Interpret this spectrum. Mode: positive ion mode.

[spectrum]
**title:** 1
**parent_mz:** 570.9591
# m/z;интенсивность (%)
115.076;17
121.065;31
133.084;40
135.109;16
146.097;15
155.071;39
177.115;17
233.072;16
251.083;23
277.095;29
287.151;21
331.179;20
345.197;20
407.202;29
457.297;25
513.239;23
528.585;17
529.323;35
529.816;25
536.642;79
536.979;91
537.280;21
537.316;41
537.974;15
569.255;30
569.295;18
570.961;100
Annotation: Fragments with one fitting formula: 155.071 C8H11O3+, 146.097 C10H12N+, 121.065 C8H9O+. Eluted at 411 s.

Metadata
Listed for the study as a whole: Staphylococcus aureus, Staphylococcus haemolyticus, Acinetobacter pittii, Pantoea conspicua
Acquired on: maXis
This injection: method: C18 reversed phase, positive mode, maXis Impact; extract: 50% methanol; material: bacterial isolate extract
Project: Metabolome vs Metagenome Project
Repository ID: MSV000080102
